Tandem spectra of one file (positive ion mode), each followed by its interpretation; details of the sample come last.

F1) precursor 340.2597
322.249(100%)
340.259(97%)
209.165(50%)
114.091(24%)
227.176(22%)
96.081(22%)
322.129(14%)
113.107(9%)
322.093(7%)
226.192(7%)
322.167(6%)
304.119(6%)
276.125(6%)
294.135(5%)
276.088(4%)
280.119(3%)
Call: By mass alone: 114.091 C6H12NO+, 113.107 C6H13N2+, 96.081 C6H10N+. Retention time: 220 s.

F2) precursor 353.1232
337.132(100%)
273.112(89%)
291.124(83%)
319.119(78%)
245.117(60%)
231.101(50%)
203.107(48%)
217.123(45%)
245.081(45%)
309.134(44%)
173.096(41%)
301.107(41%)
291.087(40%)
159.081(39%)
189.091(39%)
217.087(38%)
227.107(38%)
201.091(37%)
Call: No annotation. Retention time: 221 s.

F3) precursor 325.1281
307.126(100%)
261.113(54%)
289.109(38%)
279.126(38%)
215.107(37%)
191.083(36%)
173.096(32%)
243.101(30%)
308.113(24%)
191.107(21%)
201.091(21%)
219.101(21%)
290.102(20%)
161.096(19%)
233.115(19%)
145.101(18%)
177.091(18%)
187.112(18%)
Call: By mass alone: 145.101 C11H13+. Retention time: 222 s.

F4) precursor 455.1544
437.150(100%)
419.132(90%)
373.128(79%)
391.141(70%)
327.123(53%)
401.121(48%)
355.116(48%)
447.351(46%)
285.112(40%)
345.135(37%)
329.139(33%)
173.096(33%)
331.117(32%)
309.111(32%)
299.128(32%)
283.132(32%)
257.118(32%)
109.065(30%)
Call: By mass alone: 109.065 C7H9O+. Retention time: 223 s.

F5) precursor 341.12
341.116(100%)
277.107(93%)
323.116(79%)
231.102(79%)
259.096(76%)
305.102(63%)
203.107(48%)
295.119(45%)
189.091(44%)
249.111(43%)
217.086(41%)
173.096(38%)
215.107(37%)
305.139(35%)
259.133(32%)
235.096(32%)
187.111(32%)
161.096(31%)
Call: Likely calcium adduct ion: CaC14H25N2O3S+. Retention time: 223 s.

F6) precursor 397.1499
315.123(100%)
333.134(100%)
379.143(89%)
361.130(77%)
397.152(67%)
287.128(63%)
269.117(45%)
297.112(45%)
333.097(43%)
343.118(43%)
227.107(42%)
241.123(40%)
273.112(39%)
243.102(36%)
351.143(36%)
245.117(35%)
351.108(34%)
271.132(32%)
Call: Unassigned. Retention time: 224 s.

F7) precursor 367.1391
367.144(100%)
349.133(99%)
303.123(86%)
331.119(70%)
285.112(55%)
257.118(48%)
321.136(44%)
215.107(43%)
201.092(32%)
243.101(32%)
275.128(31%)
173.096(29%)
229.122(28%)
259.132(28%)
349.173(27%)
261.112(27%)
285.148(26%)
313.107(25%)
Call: Unknown. Retention time: 226 s.

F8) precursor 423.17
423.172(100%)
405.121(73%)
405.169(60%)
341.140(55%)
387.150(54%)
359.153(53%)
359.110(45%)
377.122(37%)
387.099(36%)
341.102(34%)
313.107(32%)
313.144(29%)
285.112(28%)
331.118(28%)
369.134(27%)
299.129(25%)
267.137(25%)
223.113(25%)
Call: Likely metal adduct ion. Retention time: 227 s.

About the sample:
Source given for the study: environmental samples
Acquired on: Q Exactive
Study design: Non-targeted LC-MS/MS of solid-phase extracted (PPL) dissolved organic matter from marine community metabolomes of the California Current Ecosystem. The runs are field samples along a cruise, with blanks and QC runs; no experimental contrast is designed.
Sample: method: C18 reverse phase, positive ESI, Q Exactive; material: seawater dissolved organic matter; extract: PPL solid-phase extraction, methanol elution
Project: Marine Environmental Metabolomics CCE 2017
